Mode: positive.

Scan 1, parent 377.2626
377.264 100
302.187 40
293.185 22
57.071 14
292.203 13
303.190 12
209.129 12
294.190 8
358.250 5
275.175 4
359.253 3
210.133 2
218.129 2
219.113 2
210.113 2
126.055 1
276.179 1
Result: Likely CC(C)(C)C(=O)Nc1cc(NC(=O)C(C)(C)C)cc(NC(=O)C(C)(C)C)c1 (C21H33N3O3, [M+H]+). What was isolated is the M+1 isotope of that ion. Estimated probability 0.71. RT 21.2 min.

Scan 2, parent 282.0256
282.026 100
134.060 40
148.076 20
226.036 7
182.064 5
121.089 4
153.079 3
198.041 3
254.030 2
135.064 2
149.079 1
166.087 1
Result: Ranked ion formulas (unconfirmed): C12H12NO3S2+ (91% of fragment height). The first would be C12H11NO3S2 as [M+H]+. Under C12H12NO3S2+: fragments: 254.030 C11H12NO2S2+, 226.036 C10H12NOS2+, 198.041 C9H12NS2+, 182.064 C9H12NOS+, 148.076 C9H10NO+, 134.060 C8H8NO+. RT 22.0 min.

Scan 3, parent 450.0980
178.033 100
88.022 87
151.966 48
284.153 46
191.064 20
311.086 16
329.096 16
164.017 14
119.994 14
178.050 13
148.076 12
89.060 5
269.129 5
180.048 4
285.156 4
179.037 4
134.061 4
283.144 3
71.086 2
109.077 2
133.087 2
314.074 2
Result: Best ion formula, uncertain: C20H24N3O3S3+. Estimated probability 0.63. RT 19.5 min.
Peak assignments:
  311.086: C17H15N2O2S+
  191.064: C10H11N2S+
  180.048: C9H10NOS+
  178.050: C9H8NO3+
  178.033: C9H8NOS+
  164.017: C8H6NOS+
  148.076: C9H10NO+
  119.994: C3H6NS2+
  88.022: C3H6NS+

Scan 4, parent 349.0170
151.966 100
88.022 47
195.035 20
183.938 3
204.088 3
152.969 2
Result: Ranked ion formulas (unconfirmed): C11H13N2O7S2+ (91% of fragment height). RT 22.1 min.

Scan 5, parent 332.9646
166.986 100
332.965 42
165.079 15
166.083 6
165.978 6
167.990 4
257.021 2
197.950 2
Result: Possibly a dimer of the ion at 166.986. Ranked ion formulas (unconfirmed): C10H6FN2O6S2+ (69% of fragment height). The first would be C10H5FN2O6S2 as [M+H]+. RT 18.9 min.

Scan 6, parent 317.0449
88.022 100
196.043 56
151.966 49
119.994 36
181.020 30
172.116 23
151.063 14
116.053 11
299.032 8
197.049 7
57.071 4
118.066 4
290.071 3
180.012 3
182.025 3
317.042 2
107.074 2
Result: Ranked ion formulas (unconfirmed): C11H13N2O7S+ (85% of fragment height). RT 20.3 min.

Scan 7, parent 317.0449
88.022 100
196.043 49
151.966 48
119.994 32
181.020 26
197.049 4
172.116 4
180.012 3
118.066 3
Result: Ranked ion formulas (unconfirmed): C11H13N2O7S+ (96% of fragment height). RT 21.7 min.

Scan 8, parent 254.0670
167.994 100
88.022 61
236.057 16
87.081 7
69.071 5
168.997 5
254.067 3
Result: Ion C12H16NOS2+, likely [M+H]+ of C12H15NOS2; structure open. Estimated probability 0.88. RT 21.9 min.
Peak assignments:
  254.067: C12H16NOS2+ precursor
  236.057: C12H14NS2+
  167.994: C7H6NS2+
  88.022: C3H6NS+
  87.081: C5H11O+
  69.071: C5H9+
Structure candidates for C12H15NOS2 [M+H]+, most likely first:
  4-(1,3-benzothiazol-2-ylsulfanyl)-2-methylbutan-2-ol, CC(C)(O)CCSc1nc2ccccc2s1 0.04
  5-(1,3-benzothiazol-2-ylsulfanyl)pentan-1-ol, OCCCCCSc1nc2ccccc2s1 0.04
  3-(1,3-benzothiazol-2-ylsulfanyl)pentan-3-ol, CCC(O)(CC)Sc1nc2ccccc2s1 0.03
  not listed 0.89

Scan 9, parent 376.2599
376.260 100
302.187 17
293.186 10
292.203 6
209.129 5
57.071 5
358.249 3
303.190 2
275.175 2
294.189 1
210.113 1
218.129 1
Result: Likely CC(C)(C)C(=O)Nc1cc(NC(=O)C(C)(C)C)cc(NC(=O)C(C)(C)C)c1 (C21H33N3O3, [M+H]+). Estimated probability 0.76. RT 21.9 min.
Peak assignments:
  376.260: C21H34N3O3+ precursor
  358.249: C21H32N3O2+
  302.187: C17H24N3O2+
  293.186: C16H25N2O3+
  292.203: C16H26N3O2+
  275.175: C16H23N2O2+
  209.129: C11H17N2O2+
  57.071: C4H9+
Structure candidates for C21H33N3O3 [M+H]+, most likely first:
  CC(C)(C)C(=O)Nc1cc(NC(=O)C(C)(C)C)cc(NC(=O)C(C)(C)C)c1 0.76
  not listed 0.24

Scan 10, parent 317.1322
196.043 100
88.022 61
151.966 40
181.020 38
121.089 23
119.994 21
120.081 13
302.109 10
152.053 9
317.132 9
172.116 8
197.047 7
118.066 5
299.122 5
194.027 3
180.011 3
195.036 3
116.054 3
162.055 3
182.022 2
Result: Ion C17H21N2O2S+, likely [M+H]+ of C17H20N2O2S; structure open. Likely class: Thioethers. This scan alone may not settle the call. Estimated probability 0.79. RT 22.6 min.
Peak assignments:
  317.132: C17H21N2O2S+ precursor
  299.122: C17H19N2OS+
  196.043: C9H10NO2S+
  152.053: C8H10NS+
  120.081: C8H10N+
  118.066: C8H8N+
  88.022: C3H6NS+

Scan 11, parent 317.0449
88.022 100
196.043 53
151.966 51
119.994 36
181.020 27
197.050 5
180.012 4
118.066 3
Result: Ranked ion formulas (unconfirmed): C11H13N2O7S+ (98% of fragment height). RT 20.9 min.

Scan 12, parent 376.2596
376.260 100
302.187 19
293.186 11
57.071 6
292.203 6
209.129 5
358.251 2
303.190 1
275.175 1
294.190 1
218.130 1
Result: Likely CC(C)(C)C(=O)Nc1cc(NC(=O)C(C)(C)C)cc(NC(=O)C(C)(C)C)c1 (C21H33N3O3, [M+H]+). Likely class: Benzene and substituted derivatives. Estimated probability 0.76. RT 21.4 min.
Peak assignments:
  376.260: C21H34N3O3+ precursor
  358.251: C21H32N3O2+
  302.187: C17H24N3O2+
  293.186: C16H25N2O3+
  292.203: C16H26N3O2+
  275.175: C16H23N2O2+
  218.130: C12H16N3O+
  209.129: C11H17N2O2+
  57.071: C4H9+
Structure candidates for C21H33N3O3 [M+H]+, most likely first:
  CC(C)(C)C(=O)Nc1cc(NC(=O)C(C)(C)C)cc(NC(=O)C(C)(C)C)c1 0.76
  not listed 0.24

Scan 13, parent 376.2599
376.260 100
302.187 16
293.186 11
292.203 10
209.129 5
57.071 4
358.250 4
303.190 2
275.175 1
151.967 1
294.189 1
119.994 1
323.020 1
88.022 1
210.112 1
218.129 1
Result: Likely CC(C)(C)C(=O)Nc1cc(NC(=O)C(C)(C)C)cc(NC(=O)C(C)(C)C)c1 (C21H33N3O3, [M+H]+). Estimated probability 0.76. RT 21.0 min.
Peak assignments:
  376.260: C21H34N3O3+ precursor
  358.250: C21H32N3O2+
  302.187: C17H24N3O2+
  293.186: C16H25N2O3+
  292.203: C16H26N3O2+
  275.175: C16H23N2O2+
  209.129: C11H17N2O2+
  57.071: C4H9+
Structure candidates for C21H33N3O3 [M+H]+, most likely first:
  CC(C)(C)C(=O)Nc1cc(NC(=O)C(C)(C)C)cc(NC(=O)C(C)(C)C)c1 0.76
  not listed 0.24

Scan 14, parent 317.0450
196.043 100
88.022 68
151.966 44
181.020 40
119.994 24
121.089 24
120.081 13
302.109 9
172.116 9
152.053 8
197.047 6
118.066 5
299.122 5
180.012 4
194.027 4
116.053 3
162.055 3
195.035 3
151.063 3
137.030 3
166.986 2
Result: Ranked ion formulas (unconfirmed): C11H13N2O7S+ (89% of fragment height). RT 22.7 min.

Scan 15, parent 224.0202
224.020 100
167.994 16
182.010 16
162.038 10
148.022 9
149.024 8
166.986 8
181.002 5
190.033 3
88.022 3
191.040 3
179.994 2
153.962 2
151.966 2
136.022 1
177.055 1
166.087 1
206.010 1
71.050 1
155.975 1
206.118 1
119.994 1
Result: Likely 1-(1,3-benzothiazol-2-ylsulfanyl)propan-2-one, CC(=O)CSc1nc2ccccc2s1 (C10H9NOS2, [M+H]+). Estimated probability 0.75. RT 20.1 min.
Peak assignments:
  224.020: C10H10NOS2+ precursor
  206.010: C10H8NS2+
  190.033: C10H8NOS+
  182.010: C8H8NS2+
  179.994: C8H6NS2+
  167.994: C7H6NS2+
  162.038: C9H8NS+
  148.022: C8H6NS+
  136.022: C7H6NS+
  119.994: C3H6NS2+
  88.022: C3H6NS+
  71.050: C4H7O+
Structure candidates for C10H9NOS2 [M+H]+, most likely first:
  1-(1,3-benzothiazol-2-ylsulfanyl)propan-2-one, CC(=O)CSc1nc2ccccc2s1 0.75
  not listed 0.25

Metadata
Source given for the study: environmental samples
Study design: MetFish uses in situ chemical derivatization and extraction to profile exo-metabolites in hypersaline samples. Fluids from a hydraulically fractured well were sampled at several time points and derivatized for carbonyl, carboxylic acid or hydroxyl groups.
Sample metadata: method: hydroxyl derivatization
Project: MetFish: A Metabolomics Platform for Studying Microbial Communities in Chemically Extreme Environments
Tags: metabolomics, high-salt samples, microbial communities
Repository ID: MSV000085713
